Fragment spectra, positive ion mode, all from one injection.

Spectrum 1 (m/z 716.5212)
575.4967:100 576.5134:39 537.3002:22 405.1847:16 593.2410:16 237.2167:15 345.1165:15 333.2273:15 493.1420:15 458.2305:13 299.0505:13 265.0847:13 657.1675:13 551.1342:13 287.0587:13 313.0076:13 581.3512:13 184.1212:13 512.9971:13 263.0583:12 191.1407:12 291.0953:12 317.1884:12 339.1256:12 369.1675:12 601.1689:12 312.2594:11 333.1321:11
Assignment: Probably PE 34:2, C39H74NO8P, as [M+H]+. It comes off at 4.2 min.

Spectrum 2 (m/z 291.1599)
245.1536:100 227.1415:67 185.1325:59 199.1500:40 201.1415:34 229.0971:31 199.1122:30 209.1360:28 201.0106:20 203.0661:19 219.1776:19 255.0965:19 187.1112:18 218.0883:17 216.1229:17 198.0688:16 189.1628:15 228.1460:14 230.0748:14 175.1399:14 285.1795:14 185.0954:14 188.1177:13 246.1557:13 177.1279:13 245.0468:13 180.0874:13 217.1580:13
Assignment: Ion formula C17H23O4+; adduct and structure open. A better scan would help confirm this. It comes off at 4.6 min.

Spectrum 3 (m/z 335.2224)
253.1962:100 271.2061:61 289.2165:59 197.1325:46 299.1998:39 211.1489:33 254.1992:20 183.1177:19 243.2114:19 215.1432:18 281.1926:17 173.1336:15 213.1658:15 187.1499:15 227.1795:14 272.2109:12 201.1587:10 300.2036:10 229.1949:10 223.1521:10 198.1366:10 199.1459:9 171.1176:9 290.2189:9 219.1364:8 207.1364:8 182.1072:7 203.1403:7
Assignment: Ion formula C20H31O4+; adduct and structure open. It comes off at 4.8 min.

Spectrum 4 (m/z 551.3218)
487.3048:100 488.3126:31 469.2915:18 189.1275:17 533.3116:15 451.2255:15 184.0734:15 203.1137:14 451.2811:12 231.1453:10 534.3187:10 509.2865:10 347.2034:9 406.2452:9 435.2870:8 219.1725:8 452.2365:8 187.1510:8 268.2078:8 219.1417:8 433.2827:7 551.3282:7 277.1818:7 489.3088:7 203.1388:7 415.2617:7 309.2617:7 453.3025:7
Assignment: Best ion formula, uncertain: C30H47O9+. A better scan would help confirm this. Estimated probability 0.80. It comes off at 4.5 min.
Annotated peaks: m/z 184.0734 C9H12O4+•; m/z 189.1275 C13H17O+; m/z 415.2617 C29H35O2+ (loss of CH12O7); m/z 435.2870 C29H39O3+ (loss of CH8O6); m/z 487.3048 C29H43O6+ (loss of CH2O2 + H2O); m/z 488.3126 C29H44O6+•; m/z 533.3116 C30H45O8+ (loss of H2O); m/z 534.3187 C30H46O8+•

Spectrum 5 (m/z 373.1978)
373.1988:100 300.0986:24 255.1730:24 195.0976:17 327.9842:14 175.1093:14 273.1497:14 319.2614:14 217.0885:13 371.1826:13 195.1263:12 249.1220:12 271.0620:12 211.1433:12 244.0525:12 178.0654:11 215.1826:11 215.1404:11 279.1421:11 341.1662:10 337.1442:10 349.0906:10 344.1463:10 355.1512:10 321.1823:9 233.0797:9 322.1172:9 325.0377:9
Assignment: Best ion formula, uncertain: C20H30NaO5+. It comes off at 4.3 min.

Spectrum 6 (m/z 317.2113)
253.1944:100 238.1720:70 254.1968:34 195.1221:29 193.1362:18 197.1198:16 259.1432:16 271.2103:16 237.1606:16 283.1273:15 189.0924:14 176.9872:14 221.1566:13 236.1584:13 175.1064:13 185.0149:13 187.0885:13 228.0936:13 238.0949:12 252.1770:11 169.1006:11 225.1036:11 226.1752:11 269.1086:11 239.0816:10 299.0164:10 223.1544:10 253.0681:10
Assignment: Ion formula C20H29O3+; adduct and structure open. Some main peaks are unassigned, so the spectrum may be mixed. It comes off at 4.6 min.

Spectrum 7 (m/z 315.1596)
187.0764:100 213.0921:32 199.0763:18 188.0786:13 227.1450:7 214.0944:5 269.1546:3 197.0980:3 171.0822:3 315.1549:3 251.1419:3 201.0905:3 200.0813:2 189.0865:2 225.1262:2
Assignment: Ion formula C19H23O4+; adduct and structure open. A better scan would help confirm this. It comes off at 5.0 min.

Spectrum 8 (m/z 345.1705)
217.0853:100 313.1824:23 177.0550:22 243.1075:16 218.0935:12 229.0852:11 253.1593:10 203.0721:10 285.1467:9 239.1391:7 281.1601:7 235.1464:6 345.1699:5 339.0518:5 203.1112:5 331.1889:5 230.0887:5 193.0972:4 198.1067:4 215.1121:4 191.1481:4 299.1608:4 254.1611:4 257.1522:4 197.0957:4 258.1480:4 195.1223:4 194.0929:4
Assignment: Ion formula C20H25O5+; adduct and structure open. A better scan would help confirm this. Estimated probability 0.92. It comes off at 4.9 min.
Annotated peaks: m/z 177.0550 C10H9O3+ (loss of C10H16O2); m/z 217.0853 C13H13O3+ (loss of C7H12O2); m/z 218.0935 C13H14O3+•; m/z 229.0852 C14H13O3+ (loss of C6H12O2); m/z 253.1593 C18H21O+ (loss of C2H4O4); m/z 345.1699 C20H25O5+ precursor

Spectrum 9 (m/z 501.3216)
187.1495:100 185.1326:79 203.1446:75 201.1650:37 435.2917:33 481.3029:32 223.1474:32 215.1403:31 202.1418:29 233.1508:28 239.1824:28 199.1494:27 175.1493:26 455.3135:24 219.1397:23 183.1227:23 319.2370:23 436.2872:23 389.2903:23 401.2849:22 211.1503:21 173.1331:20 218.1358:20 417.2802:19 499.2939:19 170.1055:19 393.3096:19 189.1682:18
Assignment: Ion formula C30H45O6+; adduct and structure open. A better scan would help confirm this. It comes off at 4.7 min.

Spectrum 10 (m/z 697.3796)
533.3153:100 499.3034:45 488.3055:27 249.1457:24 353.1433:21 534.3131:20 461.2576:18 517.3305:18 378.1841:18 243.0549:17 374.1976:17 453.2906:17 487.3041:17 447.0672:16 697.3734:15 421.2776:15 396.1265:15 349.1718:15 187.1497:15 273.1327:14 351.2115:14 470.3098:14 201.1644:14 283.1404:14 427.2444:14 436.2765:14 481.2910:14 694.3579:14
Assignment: Best ion formula, uncertain: C36H57O13+. It comes off at 4.3 min.

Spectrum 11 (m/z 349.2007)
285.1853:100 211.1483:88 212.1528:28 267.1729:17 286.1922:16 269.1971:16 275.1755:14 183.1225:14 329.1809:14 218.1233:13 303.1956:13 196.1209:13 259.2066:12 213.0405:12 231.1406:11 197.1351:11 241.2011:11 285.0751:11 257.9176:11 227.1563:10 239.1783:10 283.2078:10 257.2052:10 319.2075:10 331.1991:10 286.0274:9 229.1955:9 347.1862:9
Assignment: C20H29O5+; most likely C20H28O5 as [M+H]+. No structure assigned. Estimated probability 0.83. It comes off at 5.1 min.
Annotated peaks: m/z 211.1483 C16H19+ (loss of C4H10O5); m/z 229.1955 C17H25+ (loss of C3H4O5); m/z 239.1783 C18H23+ (loss of C2H6O5); m/z 259.2066 C18H27O+ (loss of C2H2O4); m/z 267.1729 C19H23O+ (loss of CH6O4); m/z 285.1853 C19H25O2+ (loss of CH2O2 + H2O); m/z 286.1922 C19H26O2+•; m/z 303.1956 C19H27O3+ (loss of CH2O2)

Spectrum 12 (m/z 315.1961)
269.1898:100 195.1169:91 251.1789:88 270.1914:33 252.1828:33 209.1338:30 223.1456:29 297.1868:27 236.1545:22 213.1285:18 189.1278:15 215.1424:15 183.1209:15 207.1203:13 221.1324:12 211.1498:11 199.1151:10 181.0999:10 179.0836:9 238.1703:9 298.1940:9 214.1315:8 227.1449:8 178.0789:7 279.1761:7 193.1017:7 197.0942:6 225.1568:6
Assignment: Ion formula C20H27O3+; adduct and structure open. A better scan would help confirm this. Estimated probability 0.97. It comes off at 4.9 min.
Annotated peaks: m/z 189.1278 C13H17O+ (loss of C7H10O2); m/z 195.1169 C15H15+ (loss of C5H12O3); m/z 215.1424 C15H19O+ (loss of C5H8O2); m/z 221.1324 C17H17+ (loss of C3H10O3); m/z 251.1789 C19H23+ (loss of CH2O2 + H2O); m/z 269.1898 C19H25O+ (loss of CH2O2)

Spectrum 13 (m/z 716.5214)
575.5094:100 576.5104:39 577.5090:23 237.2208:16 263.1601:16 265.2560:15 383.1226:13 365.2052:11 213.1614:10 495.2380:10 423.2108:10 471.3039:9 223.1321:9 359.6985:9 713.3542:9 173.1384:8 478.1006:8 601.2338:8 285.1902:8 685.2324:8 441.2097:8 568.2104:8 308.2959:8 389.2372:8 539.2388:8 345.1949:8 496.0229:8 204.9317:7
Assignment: Ion formula C39H75NO8P+; adduct and structure open. It comes off at 4.4 min.

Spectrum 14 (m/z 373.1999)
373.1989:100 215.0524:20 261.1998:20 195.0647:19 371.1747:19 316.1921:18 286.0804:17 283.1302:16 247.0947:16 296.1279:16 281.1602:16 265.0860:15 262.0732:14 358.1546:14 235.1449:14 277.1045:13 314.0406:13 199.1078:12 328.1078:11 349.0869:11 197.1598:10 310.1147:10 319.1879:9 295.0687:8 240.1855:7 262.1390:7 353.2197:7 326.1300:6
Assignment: Best ion formula, uncertain: C20H30NaO5+. A better scan would help confirm this. It comes off at 4.5 min.

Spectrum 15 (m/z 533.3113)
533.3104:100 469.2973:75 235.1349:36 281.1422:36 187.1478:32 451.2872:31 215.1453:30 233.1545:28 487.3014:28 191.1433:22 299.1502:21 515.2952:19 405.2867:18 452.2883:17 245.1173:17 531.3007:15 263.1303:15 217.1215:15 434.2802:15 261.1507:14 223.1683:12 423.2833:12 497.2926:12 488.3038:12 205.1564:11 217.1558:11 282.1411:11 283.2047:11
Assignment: Best ion formula, uncertain: C30H45O8+. A better scan would help confirm this. It comes off at 4.3 min.

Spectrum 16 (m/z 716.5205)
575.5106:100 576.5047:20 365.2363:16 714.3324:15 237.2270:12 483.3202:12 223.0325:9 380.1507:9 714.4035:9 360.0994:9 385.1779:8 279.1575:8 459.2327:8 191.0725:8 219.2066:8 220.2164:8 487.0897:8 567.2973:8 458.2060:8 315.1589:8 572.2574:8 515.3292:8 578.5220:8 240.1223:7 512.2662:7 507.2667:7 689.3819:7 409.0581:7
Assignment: Best ion formula, uncertain: C39H75NO8P+. It comes off at 5.0 min.

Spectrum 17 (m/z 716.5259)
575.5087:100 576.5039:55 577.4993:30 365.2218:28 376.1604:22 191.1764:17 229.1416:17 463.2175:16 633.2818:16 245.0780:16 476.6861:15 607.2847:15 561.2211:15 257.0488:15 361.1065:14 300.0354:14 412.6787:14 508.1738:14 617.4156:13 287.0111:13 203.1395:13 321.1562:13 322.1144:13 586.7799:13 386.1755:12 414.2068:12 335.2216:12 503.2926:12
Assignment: Best ion formula, uncertain: C39H75NO8P+. A better scan would help confirm this. It comes off at 5.0 min.

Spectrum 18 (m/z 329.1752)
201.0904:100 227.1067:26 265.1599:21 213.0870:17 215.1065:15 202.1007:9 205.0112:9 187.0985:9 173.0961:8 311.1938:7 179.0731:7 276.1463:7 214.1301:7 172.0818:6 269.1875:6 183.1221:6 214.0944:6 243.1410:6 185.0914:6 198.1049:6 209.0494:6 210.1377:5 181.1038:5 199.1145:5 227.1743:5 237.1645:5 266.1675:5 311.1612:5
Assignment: C20H25O4+; most likely C20H24O4 as [M+H]+. No structure assigned. Estimated probability 0.77. It comes off at 4.3 min.
Annotated peaks: m/z 173.0961 C12H13O+ (loss of C8H12O3); m/z 201.0904 C13H13O2+ (loss of C7H12O2); m/z 215.1065 C14H15O2+ (loss of C6H10O2); m/z 227.1067 C15H15O2+ (loss of C5H10O2); m/z 237.1645 C18H21+ (loss of C2H4O4)

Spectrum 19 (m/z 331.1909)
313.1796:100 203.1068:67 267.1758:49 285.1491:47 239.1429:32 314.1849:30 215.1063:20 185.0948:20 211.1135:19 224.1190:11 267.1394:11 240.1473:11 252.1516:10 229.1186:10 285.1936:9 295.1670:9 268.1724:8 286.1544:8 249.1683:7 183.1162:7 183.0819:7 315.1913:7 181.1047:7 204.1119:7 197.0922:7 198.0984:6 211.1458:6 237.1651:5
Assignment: C20H27O4+; most likely C20H26O4 as [M+H]+. No structure assigned. A better scan would help confirm this. Estimated probability 0.85. It comes off at 4.9 min.
Annotated peaks: m/z 183.1162 C14H15+ (loss of C6H12O4); m/z 203.1068 C13H15O2+ (loss of C7H12O2); m/z 215.1063 C14H15O2+ (loss of C6H12O2); m/z 224.1190 C16H16O+•; m/z 239.1429 C17H19O+ (loss of C3H8O3); m/z 252.1516 C18H20O+•; m/z 285.1491 C18H21O3+ (loss of C2H6O); m/z 313.1796 C20H25O3+ (loss of H2O)
Ranked candidates for C20H26O4 [M+H]+: 0.39 15-Hydroxy-7-oxodehydroabietic acid, CC(C)(O)c1ccc2c(c1)C(=O)CC1C(C)(C(=O)O)CCCC21C; 0.61 other

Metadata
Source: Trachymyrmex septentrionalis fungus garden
Mass spectrometer: maXis
Material: fungus garden
Extract: dichloromethane/methanol
Method: C18 reversed phase, ESI, maXis Q-TOF
Data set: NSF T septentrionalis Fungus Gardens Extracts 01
